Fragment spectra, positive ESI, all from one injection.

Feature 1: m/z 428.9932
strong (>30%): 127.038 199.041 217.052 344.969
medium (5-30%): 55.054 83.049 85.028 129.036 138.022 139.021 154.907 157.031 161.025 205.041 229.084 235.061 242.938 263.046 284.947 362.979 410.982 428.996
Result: Fragments with one fitting formula: 127.038 C6H7O3+, 85.028 C4H5O2+, 83.049 C5H7O+, 55.054 C4H7+. Observed at 5.7 min.

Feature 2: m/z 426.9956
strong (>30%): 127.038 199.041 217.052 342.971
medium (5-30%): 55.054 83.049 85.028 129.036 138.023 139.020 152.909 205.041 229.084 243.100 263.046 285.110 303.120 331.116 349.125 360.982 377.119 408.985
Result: Fragments with one fitting formula: 127.038 C6H7O3+, 85.028 C4H5O2+, 83.049 C5H7O+, 55.054 C4H7+. Observed at 5.7 min.

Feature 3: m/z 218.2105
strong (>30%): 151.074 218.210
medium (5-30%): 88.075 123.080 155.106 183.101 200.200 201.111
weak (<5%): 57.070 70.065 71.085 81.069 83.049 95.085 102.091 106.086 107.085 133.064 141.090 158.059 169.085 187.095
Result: Best ion formula, uncertain: C12H28NO2+. This scan alone may not settle the call. Observed at 5.8 min.

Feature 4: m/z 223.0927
strong (>30%): 163.111 223.093 [C10H16NaO4+ precursor]
medium (5-30%): 93.069 [C7H9+ loss of C3H7NaO4] 95.049 [C6H7O+ loss of C4H9NaO3] 95.085 [C7H11+ loss of C3H5NaO4] 107.085 [C8H11+ loss of C2H5NaO4] 119.085 [C9H11+ loss of CH5NaO4] 121.064 [C8H9O+ loss of C2H7NaO3] 121.100 [C9H13+ loss of CH3NaO4] 123.080 [C8H11O+ loss of C2H5NaO3] 135.080 [C9H11O+ loss of CH5NaO3] 135.116 145.100 149.059 [C9H9O2+ loss of CH7NaO2] 149.095 [C10H13O+ loss of H3NaO3] 159.116 163.074 [C10H11O2+ loss of H5NaO2] 165.090 [C10H13O2+ loss of H3NaO2] 177.090 177.126 187.111 205.121
Result: C10H16NaO4+; most likely C10H16O4 as [M+Na]+. No structure assigned. Observed at 5.8 min.

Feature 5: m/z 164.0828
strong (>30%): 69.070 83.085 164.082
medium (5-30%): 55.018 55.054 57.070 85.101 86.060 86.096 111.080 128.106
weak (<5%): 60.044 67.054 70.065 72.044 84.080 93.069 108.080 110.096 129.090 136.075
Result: Losses from the precursor: HCl to 128.106. Fragments with one fitting formula: 111.080 C7H11O+, 86.096 C5H12N+, 86.060 C4H8NO+, 85.101 C6H13+, 83.085 C6H11+, 72.044 C3H6NO+, 69.070 C5H9+, 57.070 C4H9+, 55.054 C4H7+, 55.018 C3H3O+. Possible markers: 86.096 (leucine or isoleucine immonium). Observed at 5.8 min.

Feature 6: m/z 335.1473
strong (>30%): 215.105 [C14H15O2+ loss of C4H8O4] 229.120 243.137 [C16H19O2+ loss of C2H4O4] 257.116 [C16H17O3+ loss of C2H6O3] 271.131 [C17H19O3+ loss of CH2O2 + H2O] 275.127 [C16H19O4+ loss of C2H4O2] 289.142 [C17H21O4+ loss of CH2O2] 317.137 [C18H21O5+ loss of H2O] 335.149 [C18H23O6+ precursor]
medium (5-30%): 157.100 [C12H13+ loss of C6H10O6] 159.116 [C12H15+ loss of C6H8O6] 173.095 [C12H13O+ loss of C6H10O5] 185.095 [C13H13O+ loss of C5H10O5] 187.111 [C13H15O+ loss of C5H8O5] 201.090 [C13H13O2+ loss of C5H10O4] 211.110 [C15H15O+ loss of C3H8O5] 229.085 [C14H13O3+ loss of C4H10O3] 243.100 [C15H15O3+ loss of C3H8O3] 275.091 [C15H15O5+ loss of C3H8O] 289.106 [C16H17O5+ loss of C2H6O] 299.126 [C18H19O4+ loss of 2 H2O] 303.128
Result: C18H23O6+; most likely C18H22O6 as [M+H]+. No structure assigned. Observed at 5.8 min.

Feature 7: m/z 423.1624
strong (>30%): 285.111 [C17H17O4+ loss of C4H10O5] 299.126 [C18H19O4+ loss of C3H8O5] 327.121 [C19H19O5+ loss of C2H8O4] 345.132 [C19H21O6+ loss of C2H6O3] 363.146 391.140 405.154 [C21H25O8+ loss of H2O] 423.166 [C21H27O9+ precursor]
medium (5-30%): 83.048 [C5H7O+] 95.049 [C6H7O+] 109.064 [C7H9O+] 215.105 [C14H15O2+] 243.098 257.114 271.130 303.123 [C17H19O5+ loss of C4H8O4] 313.106 [C18H17O5+ loss of C3H10O4] 317.137 [C18H21O5+ loss of C3H6O4] 331.118 [C18H19O6+ loss of C3H8O3] 359.147 [C20H23O6+ loss of CH2O2 + H2O] 373.128 [C20H21O7+ loss of CH6O2] 377.156
Result: C21H27O9+; most likely C21H26O9 as [M+H]+. No structure assigned. Observed at 5.8 min.

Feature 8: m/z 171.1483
strong (>30%): 72.044 [C3H6NO+ loss of C6H13N] 89.070 [C3H9N2O+ loss of C6H10] 98.104 126.099 171.148 [C9H19N2O+ precursor]
medium (5-30%): 55.054 [C4H7+ loss of C5H12N2O] 56.058 67.054 [C5H7+ loss of C4H12N2O] 79.054 [C6H7+ loss of C3H12N2O] 80.057 83.085 [C6H11+ loss of C3H8N2O] 84.088 93.069 [C7H9+ loss of C2H10N2O] 94.073 97.101 [C7H13+ loss of C2H6N2O] 107.085 [C8H11+ loss of CH8N2O] 108.088 125.095 [C8H13O+ loss of CH6N2] 125.115 136.083 143.125 154.093
Result: Best ion formula, uncertain: C9H19N2O+. Observed at 5.8 min.

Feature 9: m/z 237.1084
strong (>30%): 237.108 [C11H18NaO4+ precursor]
medium (5-30%): 121.100 [C9H13+ loss of C2H5NaO4] 131.085 [C10H11+ loss of CH7NaO4] 135.080 [C9H11O+ loss of C2H7NaO3] 149.095 [C10H13O+ loss of CH5NaO3] 159.079 [C11H11O+ loss of H7NaO3] 163.074 [C10H11O2+ loss of CH7NaO2] 163.111 [C11H15O+ loss of H3NaO3] 173.095 177.054 177.090 [C11H13O2+ loss of H5NaO2] 191.106 205.084 219.100
weak (<5%): 105.069 [C8H9+ loss of C3H9NaO4] 107.085 [C8H11+ loss of C3H7NaO4] 119.085 [C9H11+ loss of C2H7NaO4] 121.064 [C8H9O+ loss of C3H9NaO3] 133.101 [C10H13+ loss of CH5NaO4] 145.100 [C11H13+ loss of H5NaO4] 149.059 [C9H9O2+ loss of C2H9NaO2] 219.135
Result: Best ion formula, uncertain: C11H18NaO4+. This ion alone may not settle the call. Observed at 5.9 min.

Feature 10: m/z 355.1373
strong (>30%): 88.039 95.085 [C7H11+] 142.085 189.090 [C12H13O2+ loss of C5H10O6] 203.105 [C13H15O2+ loss of C4H8O6] 217.085 [C13H13O3+ loss of C4H10O5] 231.100 [C14H15O3+ loss of C3H8O5] 277.106 [C15H17O5+ loss of C2H6O3] 281.119 295.172 355.133
medium (5-30%): 80.049 109.064 [C7H9O+] 119.085 [C9H11+] 173.095 [C12H13O+ loss of C5H10O7] 175.074 [C11H11O2+ loss of C6H12O6] 175.111 [C12H15O+ loss of C5H8O7] 213.090 [C14H13O2+ loss of C3H10O6] 245.079 259.094 323.107 337.127 [C17H21O7+ loss of H2O]
Result: C17H23O8+; most likely C17H22O8 as [M+H]+. No structure assigned. Observed at 5.9 min.

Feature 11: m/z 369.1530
strong (>30%): 95.085 [C7H11+] 119.085 [C9H11+] 161.095 [C11H13O+] 167.055 [C5H11O6+] 173.095 [C12H13O+ loss of C6H12O7] 189.090 [C12H13O2+ loss of C6H12O6] 203.105 [C13H15O2+ loss of C5H10O6] 217.083 231.100 [C14H15O3+ loss of C4H10O5] 245.115 [C15H17O3+ loss of C3H8O5] 259.095 [C15H15O4+ loss of C3H10O4] 273.111 [C16H17O4+ loss of C2H8O4] 277.112 291.121 [C16H19O5+ loss of C2H6O3] 305.138 [C17H21O5+ loss of CH2O2 + H2O] 309.140 309.187 319.117 [C17H19O6+ loss of CH6O2] 325.246 333.131 [C18H21O6+ loss of 2 H2O] 337.134 351.141
Result: C18H25O8+; most likely C18H24O8 as [M+H]+. No structure assigned. Observed at 5.9 min.

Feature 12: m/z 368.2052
strong (>30%): 308.184 [C17H26NO4+ loss of C2H4O2] 368.205 [C19H30NO6+ precursor]
medium (5-30%): 94.063 95.083 102.053 155.106 [C9H15O2+] 180.101 [C10H14NO2+ loss of C9H16O4] 216.137 [C14H18NO+ loss of C5H12O5] 248.163 [C15H22NO2+ loss of C4H8O4] 333.131 336.108 336.143 350.162 351.142
weak (<5%): 119.085 145.101 187.110 [C13H15O+ loss of C6H15NO5] 205.122 [C13H17O2+ loss of C6H13NO4] 276.159 [C16H22NO3+ loss of C3H8O3] 290.139 [C16H20NO4+ loss of C3H10O2] 305.137 308.152
Result: C19H30NO6+; most likely C19H29NO6 as [M+H]+. No structure assigned. Observed at 5.9 min.

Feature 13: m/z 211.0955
strong (>30%): 95.049 [C6H7O+ loss of C5H8O3] 105.033 [C7H5O+ loss of C4H10O3] 149.059 [C9H9O2+ loss of C2H6O2]
medium (5-30%): 81.069 [C6H9+ loss of C5H6O4] 91.054 [C7H7+ loss of C4H8O4] 93.069 [C7H9+ loss of C4H6O4] 97.064 [C6H9O+ loss of C5H6O3] 105.069 [C8H9+ loss of C3H6O4] 107.085 [C8H11+ loss of C3H4O4] 109.064 [C7H9O+ loss of C4H6O3] 123.080 [C8H11O+ loss of C3H4O3] 133.100 [C10H13+ loss of CH2O4] 135.080 [C9H11O+ loss of C2H4O3] 137.059 [C8H9O2+ loss of C3H6O2] 147.116 151.074 [C9H11O2+ loss of C2H4O2] 151.111 165.090 [C10H13O2+ loss of CH2O2] 175.111 179.069 [C10H11O3+ loss of CH4O] 193.121 211.095 [C11H15O4+ precursor]
Result: [M+H]+ of C11H14O4; a weak lead is 2-(2-Hydroxyethoxy)ethyl benzoate, O=C(OCCOCCO)c1ccccc1 or something close to it. Likely class: Benzene and substituted derivatives. Observed at 5.9 min.
Ranked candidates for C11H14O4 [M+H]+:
  2-(2-Hydroxyethoxy)ethyl benzoate, O=C(OCCOCCO)c1ccccc1 0.42
  not listed 0.58

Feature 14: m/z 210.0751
strong (>30%): 154.049 [C7H8NO3+ loss of C3H4O] 196.059 [C9H10NO4+ loss of CH2] 210.075 [C10H12NO4+ precursor]
weak (<5%): 106.064 136.038 150.053 150.089 164.105 168.064 178.085 192.100
Result: C10H12NO4+; most likely C10H11NO4 as [M+H]+. No structure assigned. Observed at 6.0 min.

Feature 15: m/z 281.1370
strong (>30%): 105.069 [C8H9+ loss of C7H12O5] 111.043 [C6H7O2+ loss of C9H14O3] 119.085 [C9H11+ loss of C6H10O5] 133.100 [C10H13+ loss of C5H8O5] 147.080 [C10H11O+ loss of C5H10O4] 161.095 [C11H13O+ loss of C4H8O4] 175.074 [C11H11O2+ loss of C4H10O3] 175.111 [C12H15O+ loss of C3H6O4] 189.090 [C12H13O2+ loss of C3H8O3] 193.085 [C11H13O3+ loss of C4H8O2] 203.069 [C12H11O3+ loss of C3H10O2] 203.105 [C13H15O2+ loss of C2H6O3] 207.100 217.121 [C14H17O2+ loss of CH2O2 + H2O] 221.079 221.114 231.100 [C14H15O3+ loss of CH6O2] 235.130 245.115 [C15H17O3+ loss of 2 H2O] 249.110 263.127 [C15H19O4+ loss of H2O] 281.138 [C15H21O5+ precursor]
Result: Composition C15H21O5+; not identified further. Observed at 6.0 min.

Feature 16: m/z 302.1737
strong (>30%): 135.080 [C9H11O+ loss of C9H13NO2] 302.173 [C18H24NO3+ precursor]
medium (5-30%): 56.049 [C3H6N+] 74.060 [C3H8NO+] 267.138
weak (<5%): 95.049 107.049 [C7H7O+ loss of C11H17NO2] 107.085 147.080 165.090 168.100 185.172 207.100 235.096 241.121 242.083 242.123 253.105 255.137 256.137 284.130 285.133
Result: [M+H]+ of C18H23NO3; a weak lead is 4-[2-[4-(3-amino-2-hydroxypropoxy)phenyl]propan-2-yl]phenol, CC(C)(c1ccc(O)cc1)c1ccc(OCC(O)CN)cc1 or something close to it. Likely class: Benzene and substituted derivatives. Observed at 6.0 min.
Ranked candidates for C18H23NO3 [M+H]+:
  4-[2-[4-(3-amino-2-hydroxypropoxy)phenyl]propan-2-yl]phenol, CC(C)(c1ccc(O)cc1)c1ccc(OCC(O)CN)cc1 0.43
  not listed 0.57

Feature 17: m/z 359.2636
strong (>30%): 359.264 [C17H35N4O4+ precursor]
medium (5-30%): 114.066 [C4H8N3O+] 210.159 [C11H20N3O+ loss of C6H15NO3] 341.253 [C17H33N4O3+ loss of H2O]
weak (<5%): 84.055 [C3H6N3+] 119.085 [C9H11+] 150.127 [C10H16N+] 209.175 [C11H21N4+ loss of C6H14O4] 211.110 225.126 239.107 245.196 [C11H25N4O2+ loss of C6H10O2] 253.122 255.180 [C12H23N4O2+ loss of C5H12O2] 267.138 281.116 285.148 295.132 299.127 313.142 341.136 341.174
Result: C17H35N4O4+; most likely C17H34N4O4 as [M+H]+. No structure assigned. This scan alone may not settle the call. Observed at 6.1 min.

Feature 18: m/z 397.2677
strong (>30%): 279.241 [C17H31N2O+ loss of C4H6O4] 397.267 [C21H37N2O5+ precursor]
medium (5-30%): 297.252 [C17H33N2O2+ loss of C4H4O3] 379.256 [C21H35N2O4+ loss of H2O]
weak (<5%): 98.096 [C6H12N+] 152.142 [C10H18N+] 182.152 [C11H20NO+] 189.090 203.106 217.084 244.204 245.114 259.095 261.230 262.215 [C17H28NO+ loss of C4H9NO4] 273.111 287.089 291.122 319.116 337.127 347.110 361.246
Result: Best ion formula, uncertain: C21H37N2O5+. Observed at 6.1 min.

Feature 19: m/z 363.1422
strong (>30%): 243.100 257.115 [C16H17O3+ loss of C3H6O4] 285.111 [C17H17O4+ loss of C2H6O3] 303.122 [C17H19O5+ loss of C2H4O2] 317.136 [C18H21O5+ loss of CH2O2] 331.119 345.132 [C19H21O6+ loss of H2O] 363.141 [C19H23O7+ precursor]
medium (5-30%): 157.100 [C12H13+] 171.116 [C13H15+ loss of C6H8O7] 197.095 [C14H13O+ loss of C5H10O6] 201.090 [C13H13O2+ loss of C6H10O5] 211.111 [C15H15O+ loss of C4H8O6] 215.105 [C14H15O2+ loss of C5H8O5] 229.120 239.105 [C16H15O2+ loss of C3H8O5] 243.136 271.131 [C17H19O3+ loss of C2H4O4] 299.126 [C18H19O4+ loss of CH2O2 + H2O] 299.162 317.173 345.169
Result: C19H23O7+; most likely C19H22O7 as [M+H]+. No structure assigned. Observed at 6.1 min.

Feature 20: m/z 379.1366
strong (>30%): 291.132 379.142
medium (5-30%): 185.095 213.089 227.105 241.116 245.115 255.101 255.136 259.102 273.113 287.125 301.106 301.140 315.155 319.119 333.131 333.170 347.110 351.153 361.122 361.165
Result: Losses from the precursor: CH4O to 347.110, CH2O2 to 333.131. Observed at 6.2 min.

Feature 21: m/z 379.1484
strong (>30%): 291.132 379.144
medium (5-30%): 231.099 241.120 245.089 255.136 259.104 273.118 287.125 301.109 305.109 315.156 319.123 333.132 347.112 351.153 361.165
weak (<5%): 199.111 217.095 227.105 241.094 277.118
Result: Losses from the precursor: CO to 351.153, C6H10O5 to 217.095. Observed at 6.2 min.

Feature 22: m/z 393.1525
strong (>30%): 315.121 [C18H19O5+ loss of C2H6O3] 375.140 393.152 [C20H25O8+ precursor]
medium (5-30%): 83.049 [C5H7O+] 211.111 [C15H15O+ loss of C5H10O7] 215.106 [C14H15O2+ loss of C6H10O6] 227.105 [C15H15O2+ loss of C5H10O6] 241.121 [C16H17O2+ loss of C4H8O6] 255.101 [C16H15O3+ loss of C4H10O5] 269.116 [C17H17O3+ loss of C3H8O5] 273.111 [C16H17O4+ loss of C4H8O4] 287.126 [C17H19O4+ loss of C3H6O4] 297.111 [C18H17O4+ loss of C2H8O4] 301.106 [C17H17O5+ loss of C3H8O3] 301.143 [C18H21O4+ loss of C2H4O4] 315.158 [C19H23O4+ loss of CH2O4] 329.138 [C19H21O5+ loss of CH2O2 + H2O] 333.133 [C18H21O6+ loss of C2H4O2] 343.116 [C19H19O6+ loss of CH6O2] 347.146 [C19H23O6+ loss of CH2O2] 361.128 [C19H21O7+ loss of CH4O] 375.186
Result: C20H25O8+; most likely C20H24O8 as [M+H]+. No structure assigned. Observed at 6.2 min.

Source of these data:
Source given for the study: environmental samples
Study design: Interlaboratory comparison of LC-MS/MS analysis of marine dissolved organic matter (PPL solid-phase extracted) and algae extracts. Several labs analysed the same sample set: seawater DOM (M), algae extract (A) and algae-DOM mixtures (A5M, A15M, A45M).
Material: algae extract 5% in marine DOM
Extract: PPL solid-phase extraction
Method: laboratory 16
Dataset: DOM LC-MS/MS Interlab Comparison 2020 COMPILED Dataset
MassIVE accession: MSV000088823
